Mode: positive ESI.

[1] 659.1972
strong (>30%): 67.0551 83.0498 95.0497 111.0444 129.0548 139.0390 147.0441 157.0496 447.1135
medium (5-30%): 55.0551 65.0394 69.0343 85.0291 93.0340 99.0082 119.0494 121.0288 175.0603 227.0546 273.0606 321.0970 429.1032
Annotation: Ranked ion formulas (unconfirmed): C32H35O15+ (87% of fragment height). Top candidate: [M+H]+ of C32H34O15. Under C32H35O15+: main product ions: 447.1135 C18H23O13+, 429.1032 C18H21O12+, 321.0970 C16H17O7+, 273.0606 C11H13O8+, 227.0546 C10H11O6+, 175.0603 C7H11O5+, 157.0496 C7H9O4+, 147.0441 C9H7O2+, 139.0390 C7H7O3+, 129.0548 C6H9O3+, 121.0288 C7H5O2+, 119.0494 C8H7O+, 111.0444 C6H7O2+, 99.0082 C4H3O3+, 95.0497 C6H7O+, 93.0340 C6H5O+, 85.0291 C4H5O2+, 83.0498 C5H7O+, 69.0343 C4H5O+, 67.0551 C5H7+, 65.0394 C5H5+, 55.0551 C4H7+. CE 27.5.

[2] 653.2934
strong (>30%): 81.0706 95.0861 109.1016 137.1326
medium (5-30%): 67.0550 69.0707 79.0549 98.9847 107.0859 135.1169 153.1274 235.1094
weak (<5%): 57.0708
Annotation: Ranked ion formulas (unconfirmed): C29H50O14P+ (91% of fragment height); C34H46NaO11+ (91% of fragment height). Top candidate: [M+H]+ of C29H49O14P. Under C29H50O14P+: assigned ions: 235.1094 C10H20O4P+, 153.1274 C10H17O+, 137.1326 C10H17+, 135.1169 C10H15+, 109.1016 C8H13+, 107.0859 C8H11+, 98.9847 H4O4P+, 95.0861 C7H11+, 81.0706 C6H9+, 79.0549 C6H7+, 69.0707 C5H9+, 67.0550 C5H7+, 57.0708 C4H9+. CE 27.5.

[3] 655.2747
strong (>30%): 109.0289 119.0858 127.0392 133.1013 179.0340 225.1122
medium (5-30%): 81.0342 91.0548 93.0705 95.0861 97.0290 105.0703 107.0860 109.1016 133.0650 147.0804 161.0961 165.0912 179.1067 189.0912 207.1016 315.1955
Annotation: Ranked ion formulas (unconfirmed): C35H43O12+ (100% of fragment height). Top candidate: [M+H]+ of C35H42O12. Under C35H43O12+: peaks explained: 315.1955 C20H27O3+, 225.1122 C12H17O4+, 207.1016 C12H15O3+, 189.0912 C12H13O2+, 179.1067 C11H15O2+, 179.0340 C9H7O4+, 165.0912 C10H13O2+, 161.0961 C11H13O+, 147.0804 C10H11O+, 133.1013 C10H13+, 133.0650 C9H9O+, 127.0392 C6H7O3+, 119.0858 C9H11+, 109.1016 C8H13+, 109.0289 C6H5O2+, 107.0860 C8H11+, 105.0703 C8H9+, 97.0290 C5H5O2+, 95.0861 C7H11+, 93.0705 C7H9+, 91.0548 C7H7+, 81.0342 C5H5O+. CE 27.5.

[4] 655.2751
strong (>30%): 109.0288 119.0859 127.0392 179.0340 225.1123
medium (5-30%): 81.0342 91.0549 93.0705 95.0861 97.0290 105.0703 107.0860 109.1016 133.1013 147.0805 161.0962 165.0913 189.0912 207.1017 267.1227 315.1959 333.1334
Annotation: Ranked ion formulas (unconfirmed): C35H43O12+ (100% of fragment height). Top candidate: [M+H]+ of C35H42O12. Under C35H43O12+: main product ions: 333.1334 C18H21O6+, 315.1959 C20H27O3+, 267.1227 C14H19O5+, 225.1123 C12H17O4+, 207.1017 C12H15O3+, 189.0912 C12H13O2+, 179.0340 C9H7O4+, 165.0913 C10H13O2+, 161.0962 C11H13O+, 147.0805 C10H11O+, 133.1013 C10H13+, 127.0392 C6H7O3+, 119.0859 C9H11+, 109.1016 C8H13+, 109.0288 C6H5O2+, 107.0860 C8H11+, 105.0703 C8H9+, 97.0290 C5H5O2+, 95.0861 C7H11+, 93.0705 C7H9+, 91.0549 C7H7+, 81.0342 C5H5O+. CE 27.5.

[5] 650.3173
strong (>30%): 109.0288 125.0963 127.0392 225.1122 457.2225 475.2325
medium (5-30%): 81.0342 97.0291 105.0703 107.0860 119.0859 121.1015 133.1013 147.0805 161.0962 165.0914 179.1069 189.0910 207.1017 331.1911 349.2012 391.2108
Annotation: Ion formula probably C33H48NO12+. Confidence 0.63. CE 27.5.
Annotated peaks: 81.0342 C5H5O+; 97.0291 C5H5O2+; 105.0703 C8H9+; 107.0860 C8H11+; 109.0288 C6H5O2+; 119.0859 C9H11+; 121.1015 C9H13+; 125.0963 C8H13O+; 127.0392 C6H7O3+; 133.1013 C10H13+; 147.0805 C10H11O+; 161.0962 C11H13O+; 165.0914 C10H13O2+; 179.1069 C11H15O2+; 189.0910 C12H13O2+; 207.1017 C12H15O3+; 225.1122 C12H17O4+; 331.1911 C20H27O4+; 349.2012 C20H29O5+; 457.2225 C26H33O7+ loss of C7H15NO5; 475.2325 C26H35O8+ loss of C7H13NO4

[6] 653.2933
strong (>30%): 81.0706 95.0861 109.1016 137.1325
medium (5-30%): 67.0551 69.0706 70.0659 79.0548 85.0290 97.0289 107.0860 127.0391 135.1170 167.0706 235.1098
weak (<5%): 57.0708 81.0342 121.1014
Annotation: Ranked ion formulas (unconfirmed): C29H50O14P+ (90% of fragment height); C34H46NaO11+ (90% of fragment height). Top candidate: [M+H]+ of C29H49O14P. Under C29H50O14P+: main product ions: 235.1098 C10H20O4P+, 167.0706 C9H11O3+, 137.1325 C10H17+, 135.1170 C10H15+, 127.0391 C6H7O3+, 121.1014 C9H13+, 109.1016 C8H13+, 107.0860 C8H11+, 97.0289 C5H5O2+, 95.0861 C7H11+, 85.0290 C4H5O2+, 81.0706 C6H9+, 81.0342 C5H5O+, 79.0548 C6H7+, 69.0706 C5H9+, 67.0551 C5H7+, 57.0708 C4H9+. CE 27.5.

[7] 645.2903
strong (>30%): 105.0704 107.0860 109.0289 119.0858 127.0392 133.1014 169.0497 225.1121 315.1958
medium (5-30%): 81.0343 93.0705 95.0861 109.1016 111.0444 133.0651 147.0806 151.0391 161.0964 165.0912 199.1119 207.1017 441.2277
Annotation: Ion formula probably C34H45O12+. Confidence 0.71. CE 27.5.
Annotated peaks: 81.0343 C5H5O+; 93.0705 C7H9+; 95.0861 C7H11+; 105.0704 C8H9+; 107.0860 C8H11+; 109.0289 C6H5O2+; 109.1016 C8H13+; 111.0444 C6H7O2+; 119.0858 C9H11+; 127.0392 C6H7O3+; 133.0651 C9H9O+; 133.1014 C10H13+; 147.0806 C10H11O+; 151.0391 C8H7O3+; 161.0964 C11H13O+; 165.0912 C10H13O2+; 169.0497 C8H9O4+; 199.1119 C14H15O+; 207.1017 C12H15O3+; 225.1121 C12H17O4+; 315.1958 C20H27O3+; 441.2277 C26H33O6+

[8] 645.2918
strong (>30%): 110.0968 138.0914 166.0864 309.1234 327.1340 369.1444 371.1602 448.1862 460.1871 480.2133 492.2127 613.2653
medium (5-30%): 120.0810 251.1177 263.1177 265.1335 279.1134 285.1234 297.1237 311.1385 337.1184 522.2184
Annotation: Tentatively C=CC1=C(C)C(CC2=NC(=C3c4[nH]c(Cc5[nH]c(C=O)c(C)c5CCO)c(C)c4C(=O)C3C(=O)OC)C(CCC(=O)O)C2C)NC1=O or a related isomer (C35H40N4O8, [M+H]+). Confidence 0.51. CE 27.5.
Annotated peaks: 110.0968 C7H12N+; 120.0810 C8H10N+; 138.0914 C8H12NO+; 166.0864 C9H12NO2+; 251.1177 C16H15N2O+; 263.1177 C17H15N2O+; 265.1335 C17H17N2O+; 279.1134 C17H15N2O2+; 285.1234 C16H17N2O3+; 297.1237 C17H17N2O3+; 309.1234 C18H17N2O3+; 327.1340 C18H19N2O4+; 337.1184 C19H17N2O4+; 369.1444 C20H21N2O5+; 371.1602 C20H23N2O5+; 448.1862 C25H26N3O5+ loss of C10H15NO3; 460.1871 C26H26N3O5+ loss of C9H15NO3; 480.2133 C26H30N3O6+ loss of C9H11NO2; 492.2127 C27H30N3O6+ loss of C8H11NO2; 613.2653 C34H37N4O7+ loss of CH4O
Candidates for C35H40N4O8 [M+H]+, with the chance of each: C=CC1=C(C)C(CC2=NC(=C3c4[nH]c(Cc5[nH]c(C=O)c(C)c5CCO)c(C)c4C(=O)C3C(=O)OC)C(CCC(=O)O)C2C)NC1=O: 0.17; none of these: 0.83

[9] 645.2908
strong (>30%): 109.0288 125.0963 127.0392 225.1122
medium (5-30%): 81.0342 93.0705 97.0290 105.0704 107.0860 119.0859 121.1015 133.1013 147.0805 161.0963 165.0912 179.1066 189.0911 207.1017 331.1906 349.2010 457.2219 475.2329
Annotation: Ion formula probably C34H45O12+. Confidence 0.78. CE 27.5.
Annotated peaks: 81.0342 C5H5O+; 93.0705 C7H9+; 97.0290 C5H5O2+; 105.0704 C8H9+; 107.0860 C8H11+; 109.0288 C6H5O2+; 119.0859 C9H11+; 121.1015 C9H13+; 125.0963 C8H13O+; 127.0392 C6H7O3+; 133.1013 C10H13+; 147.0805 C10H11O+; 161.0963 C11H13O+; 165.0912 C10H13O2+; 179.1066 C11H15O2+; 189.0911 C12H13O2+; 207.1017 C12H15O3+; 225.1122 C12H17O4+; 331.1906 C20H27O4+; 349.2010 C20H29O5+; 457.2219 C26H33O7+ loss of C8H12O5; 475.2329 C26H35O8+ loss of C8H10O4

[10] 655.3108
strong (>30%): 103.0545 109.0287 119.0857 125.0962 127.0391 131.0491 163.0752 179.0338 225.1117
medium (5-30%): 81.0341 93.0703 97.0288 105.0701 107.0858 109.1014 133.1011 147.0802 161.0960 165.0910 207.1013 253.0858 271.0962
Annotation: Ion formula probably C36H47O11+. Confidence 0.57. CE 27.5.
Annotated peaks: 81.0341 C5H5O+; 93.0703 C7H9+; 97.0288 C5H5O2+; 103.0545 C8H7+; 105.0701 C8H9+; 107.0858 C8H11+; 109.0287 C6H5O2+; 109.1014 C8H13+; 119.0857 C9H11+; 125.0962 C8H13O+; 127.0391 C6H7O3+; 131.0491 C9H7O+; 133.1011 C10H13+; 147.0802 C10H11O+; 161.0960 C11H13O+; 163.0752 C10H11O2+; 165.0910 C10H13O2+; 179.0338 C9H7O4+; 207.1013 C12H15O3+; 225.1117 C12H17O4+; 253.0858 C16H13O3+; 271.0962 C16H15O4+

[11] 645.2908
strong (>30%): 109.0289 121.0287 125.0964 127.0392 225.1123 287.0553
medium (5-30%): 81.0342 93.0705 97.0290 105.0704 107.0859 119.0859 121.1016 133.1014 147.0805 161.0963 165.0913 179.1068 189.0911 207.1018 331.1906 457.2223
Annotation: Ion formula probably C34H45O12+. Confidence 0.78. CE 27.5.
Annotated peaks: 81.0342 C5H5O+; 93.0705 C7H9+; 97.0290 C5H5O2+; 105.0704 C8H9+; 107.0859 C8H11+; 109.0289 C6H5O2+; 119.0859 C9H11+; 121.0287 C7H5O2+; 121.1016 C9H13+; 125.0964 C8H13O+; 127.0392 C6H7O3+; 133.1014 C10H13+; 147.0805 C10H11O+; 161.0963 C11H13O+; 165.0913 C10H13O2+; 179.1068 C11H15O2+; 189.0911 C12H13O2+; 207.1018 C12H15O3+; 225.1123 C12H17O4+; 287.0553 C15H11O6+; 331.1906 C20H27O4+; 457.2223 C26H33O7+ loss of C8H12O5

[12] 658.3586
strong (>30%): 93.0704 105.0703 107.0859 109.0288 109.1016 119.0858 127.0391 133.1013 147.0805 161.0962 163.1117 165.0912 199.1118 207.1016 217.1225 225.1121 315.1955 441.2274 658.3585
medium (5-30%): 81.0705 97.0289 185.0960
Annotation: Ion formula probably C36H52NO10+. Confidence 0.55. CE 27.5.
Annotated peaks: 81.0705 C6H9+; 93.0704 C7H9+; 97.0289 C5H5O2+; 105.0703 C8H9+; 107.0859 C8H11+; 109.0288 C6H5O2+; 109.1016 C8H13+; 119.0858 C9H11+; 127.0391 C6H7O3+; 133.1013 C10H13+; 147.0805 C10H11O+; 161.0962 C11H13O+; 163.1117 C11H15O+; 165.0912 C10H13O2+; 185.0960 C13H13O+; 199.1118 C14H15O+; 207.1016 C12H15O3+; 217.1225 C14H17O2+; 225.1121 C12H17O4+; 315.1955 C20H27O3+; 441.2274 C26H33O6+; 658.3585 precursor

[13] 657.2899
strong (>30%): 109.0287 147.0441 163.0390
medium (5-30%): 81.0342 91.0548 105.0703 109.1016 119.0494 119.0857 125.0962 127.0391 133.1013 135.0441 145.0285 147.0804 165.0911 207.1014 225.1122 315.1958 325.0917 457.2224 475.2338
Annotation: C35H45O12+; most likely C35H44O12 as [M+H]+. No structure assigned. Confidence 0.78. CE 27.5.
Annotated peaks: 81.0342 C5H5O+; 91.0548 C7H7+; 105.0703 C8H9+; 109.0287 C6H5O2+; 109.1016 C8H13+; 119.0494 C8H7O+; 119.0857 C9H11+; 125.0962 C8H13O+; 127.0391 C6H7O3+; 133.1013 C10H13+; 135.0441 C8H7O2+; 145.0285 C9H5O2+; 147.0441 C9H7O2+; 147.0804 C10H11O+; 163.0390 C9H7O3+; 165.0911 C10H13O2+; 207.1014 C12H15O3+; 225.1122 C12H17O4+; 315.1958 C20H27O3+; 325.0917 C15H17O8+; 457.2224 C26H33O7+; 475.2338 C26H35O8+ loss of C9H10O4

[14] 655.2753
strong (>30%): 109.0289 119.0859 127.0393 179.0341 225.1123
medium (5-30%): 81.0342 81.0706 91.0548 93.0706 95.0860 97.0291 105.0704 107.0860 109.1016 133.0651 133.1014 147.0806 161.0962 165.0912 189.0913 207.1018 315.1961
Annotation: Ranked ion formulas (unconfirmed): C35H43O12+ (100% of fragment height). Top candidate: [M+H]+ of C35H42O12. Under C35H43O12+: main product ions: 315.1961 C20H27O3+, 225.1123 C12H17O4+, 207.1018 C12H15O3+, 189.0913 C12H13O2+, 179.0341 C9H7O4+, 165.0912 C10H13O2+, 161.0962 C11H13O+, 147.0806 C10H11O+, 133.1014 C10H13+, 133.0651 C9H9O+, 127.0393 C6H7O3+, 119.0859 C9H11+, 109.1016 C8H13+, 109.0289 C6H5O2+, 107.0860 C8H11+, 105.0704 C8H9+, 97.0291 C5H5O2+, 95.0860 C7H11+, 93.0706 C7H9+, 91.0548 C7H7+, 81.0706 C6H9+, 81.0342 C5H5O+. CE 27.5.

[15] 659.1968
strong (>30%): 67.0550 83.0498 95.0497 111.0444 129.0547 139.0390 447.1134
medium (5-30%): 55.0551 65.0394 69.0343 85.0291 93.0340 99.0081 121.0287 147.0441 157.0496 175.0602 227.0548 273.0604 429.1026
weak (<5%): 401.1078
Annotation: Ranked ion formulas (unconfirmed): C32H35O15+ (84% of fragment height). Top candidate: [M+H]+ of C32H34O15. Under C32H35O15+: fragments: 447.1134 C18H23O13+, 429.1026 C18H21O12+, 401.1078 C17H21O11+, 273.0604 C11H13O8+, 227.0548 C10H11O6+, 175.0602 C7H11O5+, 157.0496 C7H9O4+, 147.0441 C9H7O2+, 139.0390 C7H7O3+, 129.0547 C6H9O3+, 121.0287 C7H5O2+, 111.0444 C6H7O2+, 99.0081 C4H3O3+, 95.0497 C6H7O+, 93.0340 C6H5O+, 85.0291 C4H5O2+, 83.0498 C5H7O+, 69.0343 C4H5O+, 67.0550 C5H7+, 65.0394 C5H5+, 55.0551 C4H7+. CE 27.5.

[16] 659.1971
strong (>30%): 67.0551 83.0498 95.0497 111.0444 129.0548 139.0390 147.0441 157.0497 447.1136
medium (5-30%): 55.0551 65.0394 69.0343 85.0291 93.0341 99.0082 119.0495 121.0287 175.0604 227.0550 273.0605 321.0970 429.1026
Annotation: Ranked ion formulas (unconfirmed): C32H35O15+ (87% of fragment height); C24H39N2O17S+ (87% of fragment height). Top candidate: [M+H]+ of C32H34O15. Under C32H35O15+: fragment formulas: 447.1136 C18H23O13+, 429.1026 C18H21O12+, 321.0970 C16H17O7+, 273.0605 C11H13O8+, 227.0550 C10H11O6+, 175.0604 C7H11O5+, 157.0497 C7H9O4+, 147.0441 C9H7O2+, 139.0390 C7H7O3+, 129.0548 C6H9O3+, 121.0287 C7H5O2+, 119.0495 C8H7O+, 111.0444 C6H7O2+, 99.0082 C4H3O3+, 95.0497 C6H7O+, 93.0341 C6H5O+, 85.0291 C4H5O2+, 83.0498 C5H7O+, 69.0343 C4H5O+, 67.0551 C5H7+, 65.0394 C5H5+, 55.0551 C4H7+. CE 27.5.

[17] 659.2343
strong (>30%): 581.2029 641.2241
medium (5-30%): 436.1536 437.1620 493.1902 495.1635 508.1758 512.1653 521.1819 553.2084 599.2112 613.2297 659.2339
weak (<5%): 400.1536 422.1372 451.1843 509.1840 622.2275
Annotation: [M+H]+ of C34H34N4O10, probably Cc1c(CCC(=O)O)c2cc3[nH]c(cc4nc(cc5nc(cc1[nH]2)C(=O)C5(C)CC(=O)O)C(=O)C4(C)CC(=O)O)c(C)c3CCC(=O)O. Confidence 0.73. CE 27.5.
Annotated peaks: 451.1843 C20H27N4O8+; 508.1758 C31H26NO6+ loss of C3H9N3O4; 509.1840 C29H25N4O5+ loss of C5H10O5; 581.2029 C32H29N4O7+ loss of C2H6O3; 613.2297 C33H33N4O8+ loss of CH2O2; 641.2241 C34H33N4O9+ loss of H2O; 659.2339 precursor
Candidates for C34H34N4O10 [M+H]+, with the chance of each: Cc1c(CCC(=O)O)c2cc3[nH]c(cc4nc(cc5nc(cc1[nH]2)C(=O)C5(C)CC(=O)O)C(=O)C4(C)CC(=O)O)c(C)c3CCC(=O)O: 0.73; none of these: 0.27

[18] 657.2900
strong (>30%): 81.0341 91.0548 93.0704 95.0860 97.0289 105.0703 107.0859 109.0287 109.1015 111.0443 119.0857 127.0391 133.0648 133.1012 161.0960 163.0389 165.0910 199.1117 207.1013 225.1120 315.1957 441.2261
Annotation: Ion formula probably C35H45O12+. Confidence 0.64. CE 27.5.
Annotated peaks: 81.0341 C5H5O+; 91.0548 C7H7+; 93.0704 C7H9+; 95.0860 C7H11+; 97.0289 C5H5O2+; 105.0703 C8H9+; 107.0859 C8H11+; 109.0287 C6H5O2+; 109.1015 C8H13+; 111.0443 C6H7O2+; 119.0857 C9H11+; 127.0391 C6H7O3+; 133.0648 C9H9O+; 133.1012 C10H13+; 161.0960 C11H13O+; 163.0389 C9H7O3+; 165.0910 C10H13O2+; 199.1117 C14H15O+; 207.1013 C12H15O3+; 225.1120 C12H17O4+; 315.1957 C20H27O3+

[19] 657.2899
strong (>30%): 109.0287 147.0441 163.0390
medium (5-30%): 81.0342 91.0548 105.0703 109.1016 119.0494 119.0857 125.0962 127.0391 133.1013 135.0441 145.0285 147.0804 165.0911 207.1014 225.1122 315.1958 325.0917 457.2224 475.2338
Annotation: C35H45O12+; most likely C35H44O12 as [M+H]+. No structure assigned. Confidence 0.78. CE 27.5.
Annotated peaks: 81.0342 C5H5O+; 91.0548 C7H7+; 105.0703 C8H9+; 109.0287 C6H5O2+; 109.1016 C8H13+; 119.0494 C8H7O+; 119.0857 C9H11+; 125.0962 C8H13O+; 127.0391 C6H7O3+; 133.1013 C10H13+; 135.0441 C8H7O2+; 145.0285 C9H5O2+; 147.0441 C9H7O2+; 147.0804 C10H11O+; 163.0390 C9H7O3+; 165.0911 C10H13O2+; 207.1014 C12H15O3+; 225.1122 C12H17O4+; 315.1958 C20H27O3+; 325.0917 C15H17O8+; 457.2224 C26H33O7+; 475.2338 C26H35O8+ loss of C9H10O4

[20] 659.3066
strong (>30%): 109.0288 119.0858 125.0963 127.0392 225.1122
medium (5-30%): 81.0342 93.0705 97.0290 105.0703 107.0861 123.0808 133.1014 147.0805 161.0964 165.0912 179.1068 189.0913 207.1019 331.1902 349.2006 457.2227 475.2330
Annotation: Ion formula probably C35H47O12+. Confidence 0.76. CE 27.5.
Annotated peaks: 81.0342 C5H5O+; 93.0705 C7H9+; 97.0290 C5H5O2+; 105.0703 C8H9+; 107.0861 C8H11+; 109.0288 C6H5O2+; 119.0858 C9H11+; 123.0808 C8H11O+; 125.0963 C8H13O+; 127.0392 C6H7O3+; 133.1014 C10H13+; 147.0805 C10H11O+; 161.0964 C11H13O+; 165.0912 C10H13O2+; 179.1068 C11H15O2+; 189.0913 C12H13O2+; 207.1019 C12H15O3+; 225.1122 C12H17O4+; 331.1902 C20H27O4+; 349.2006 C20H29O5+; 457.2227 C26H33O7+; 475.2330 C26H35O8+ loss of C9H12O4

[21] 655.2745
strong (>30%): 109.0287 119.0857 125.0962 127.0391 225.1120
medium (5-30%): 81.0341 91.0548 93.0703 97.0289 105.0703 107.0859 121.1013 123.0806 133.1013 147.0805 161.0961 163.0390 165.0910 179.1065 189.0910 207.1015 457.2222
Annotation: Ranked ion formulas (unconfirmed): C35H43O12+ (100% of fragment height). Top candidate: [M+H]+ of C35H42O12. Under C35H43O12+: fragment formulas: 457.2222 C26H33O7+, 225.1120 C12H17O4+, 207.1015 C12H15O3+, 189.0910 C12H13O2+, 179.1065 C11H15O2+, 165.0910 C10H13O2+, 163.0390 C9H7O3+, 161.0961 C11H13O+, 147.0805 C10H11O+, 133.1013 C10H13+, 127.0391 C6H7O3+, 125.0962 C8H13O+, 123.0806 C8H11O+, 121.1013 C9H13+, 119.0857 C9H11+, 109.0287 C6H5O2+, 107.0859 C8H11+, 105.0703 C8H9+, 97.0289 C5H5O2+, 93.0703 C7H9+, 91.0548 C7H7+, 81.0341 C5H5O+. CE 27.5.

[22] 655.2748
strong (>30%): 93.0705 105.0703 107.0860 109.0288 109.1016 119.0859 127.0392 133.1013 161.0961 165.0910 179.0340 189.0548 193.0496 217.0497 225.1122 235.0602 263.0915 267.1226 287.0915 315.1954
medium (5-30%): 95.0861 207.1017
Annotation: Ranked ion formulas (unconfirmed): C35H43O12+ (100% of fragment height). Top candidate: [M+H]+ of C35H42O12. Under C35H43O12+: main product ions: 315.1954 C20H27O3+, 287.0915 C16H15O5+, 267.1226 C14H19O5+, 263.0915 C14H15O5+, 235.0602 C12H11O5+, 225.1122 C12H17O4+, 217.0497 C12H9O4+, 207.1017 C12H15O3+, 193.0496 C10H9O4+, 189.0548 C11H9O3+, 179.0340 C9H7O4+, 165.0910 C10H13O2+, 161.0961 C11H13O+, 133.1013 C10H13+, 127.0392 C6H7O3+, 119.0859 C9H11+, 109.1016 C8H13+, 109.0288 C6H5O2+, 107.0860 C8H11+, 105.0703 C8H9+, 95.0861 C7H11+, 93.0705 C7H9+. CE 27.5.

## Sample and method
Organism listed for the study: Solidago canadensis
Instrument: Q Exactive
Data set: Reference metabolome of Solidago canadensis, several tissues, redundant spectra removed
